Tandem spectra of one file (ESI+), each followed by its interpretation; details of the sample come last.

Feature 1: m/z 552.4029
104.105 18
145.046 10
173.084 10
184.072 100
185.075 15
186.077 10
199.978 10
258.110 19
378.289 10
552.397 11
C28H59NO7P+; most likely C28H58NO7P as [M+H]+. No structure assigned. Eluted at 490 s.
Possible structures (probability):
CC(C)CCCCCCCCCCCCCC(C)CC(=O)OCC(O)COP(=O)([O-])OCC[N+](C)(C)C as [M+H]+ 0.15
CC(C)CCCC(C)CCCC(C)CCCC(C)CC(=O)OC(CO)COP(=O)(O)OCC[N+](C)(C)C as [M+H]+ 0.03
none of these 0.82

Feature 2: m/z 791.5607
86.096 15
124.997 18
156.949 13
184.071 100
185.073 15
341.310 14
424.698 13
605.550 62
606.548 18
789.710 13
Low-mass fragments fit 86.096 C5H12N+. No formula scored well. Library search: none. Eluted at 493 s.

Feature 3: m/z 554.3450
95.082 18
98.980 31
155.006 18
173.018 25
173.057 15 C4H14O5P+
184.072 26
369.336 100 C23H45O3+ loss of C3H8NO6P
370.346 15
371.346 25
382.333 37 C23H44NO3+ loss of C3H9O6P
Best ion formula, uncertain: C26H53NO9P+. Eluted at 480 s.

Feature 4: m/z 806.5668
146.982 12 C4H4O4P+
176.060 7
184.073 100
185.075 12
264.267 10 C18H34N+
322.123 7 C23H16NO+
603.530 7 C39H71O4+
619.541 7
788.571 7
806.573 10 precursor
Likely the lipid PC 38:6 (C46H80NO8P, [M+H]+). Eluted at 489 s.

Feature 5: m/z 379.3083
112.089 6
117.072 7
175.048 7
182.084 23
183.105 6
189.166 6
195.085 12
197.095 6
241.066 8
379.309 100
Best ion formula, uncertain: C24H40N2Na+. This scan alone may not settle the call. Eluted at 476 s.

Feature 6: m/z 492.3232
251.045 64 C12H12O4P+
252.048 12
307.107 44 C16H20O4P+ loss of C12H27N
308.111 28
311.179 11 C17H28O3P+ loss of C11H19NO
340.044 11
363.170 100 C20H28O4P+ loss of C8H19N
364.170 44
419.232 15 C24H36O4P+ loss of C4H11N
420.229 21 C23H35NO4P+ loss of C5H12
Best ion formula, uncertain: C28H47NO4P+. The call may need more than this one scan. Eluted at 503 s.

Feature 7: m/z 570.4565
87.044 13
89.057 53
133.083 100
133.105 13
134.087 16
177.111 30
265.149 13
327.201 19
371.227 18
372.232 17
Best ion formula, uncertain: C29H64NO9+. The call may need more than this one scan. Some main peaks are unassigned, so the spectrum may be mixed. Eluted at 472 s.

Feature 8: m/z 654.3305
337.023 10
393.084 14 C15H23O8P2+
525.181 31 C25H35O8P2+ loss of C8H19N
526.188 7
581.242 100 C29H43O8P2+ loss of C4H11N
582.243 35
583.245 8
637.303 78 C33H51O8P2+ loss of NH3
638.308 39
639.313 9
Best ion formula, uncertain: C33H54NO8P2+. The call may need more than this one scan. Eluted at 519 s.
Possible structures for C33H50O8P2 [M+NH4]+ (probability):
CC(C)(C)c1ccc(OP2(=O)OCC3(CO2)COP(=O)(Oc2ccc(C(C)(C)C)cc2C(C)(C)C)OC3)c(C(C)(C)C)c1 0.25
none of these 0.75

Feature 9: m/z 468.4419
102.089 11
140.067 15
214.097 11
215.052 11
311.295 44 C20H39O2+ loss of C9H19NO
312.297 25
328.326 14
368.350 100 C23H46NO2+ loss of C6H12O
369.354 21
468.439 32 precursor
Best ion formula, uncertain: C29H58NO3+. Eluted at 497 s.

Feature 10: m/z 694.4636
102.067 12
146.093 10
169.193 13 C12H25+
179.143 9 C12H19O+
184.071 100
234.227 10
445.957 10
551.505 18
593.460 10
694.458 13 precursor
A weak lead: PS 29:0, C35H68NO10P, [M+H]+. This scan alone may not settle the call. Eluted at 486 s.

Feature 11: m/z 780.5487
121.103 14
146.980 35
184.072 100
333.340 14
575.501 25 C37H67O4+
590.528 13
599.503 15 C39H67O4+ loss of C5H12NO4P
666.496 20
721.479 27 C41H70O8P+ loss of C3H9N
780.557 18 precursor
Best ion formula, uncertain: C44H79NO8P+. This scan alone may not settle the call. Eluted at 480 s.

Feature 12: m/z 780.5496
146.981 46 C2H5NaO4P+
184.072 100
453.384 17
467.251 18 C23H41NaO6P+
575.500 30
597.483 41
598.486 25
721.478 44 C39H71NaO8P+ loss of C3H9N
722.481 21
780.551 64 precursor
Best ion formula, uncertain: C42H80NNaO8P+. Eluted at 511 s.

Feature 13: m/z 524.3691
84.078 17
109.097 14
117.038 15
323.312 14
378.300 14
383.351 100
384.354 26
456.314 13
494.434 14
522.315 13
Best ion formula, uncertain: C26H55NO7P+. Eluted at 508 s.

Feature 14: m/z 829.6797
166.081 12
184.072 100
208.001 11
264.269 20 C18H34N+
577.554 11
630.630 20
648.640 11 C46H82N+ loss of CH12NO7P
689.651 13
718.362 11
719.002 12
Best ion formula, uncertain: C47H94N2O7P+. Eluted at 488 s.

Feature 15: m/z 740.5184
101.070 23
164.007 41
184.072 40
267.260 23
341.310 27
599.501 32 C39H67O4+ loss of C2H8NO4P
601.514 41
602.521 23
603.535 100 C39H71O4+ loss of C2H4NO4P
696.467 22
Best ion formula, uncertain: C41H75NO8P+. This scan alone may not settle the call. Eluted at 525 s.

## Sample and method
Source given for the study: Homo sapiens
Acquired on: maXis
Preparation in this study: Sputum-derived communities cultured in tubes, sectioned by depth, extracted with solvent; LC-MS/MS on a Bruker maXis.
Material: sputum culture section
Treatment: tobramycin
Study: 3D WinCF Tubes
Keywords: cystic fibrosis
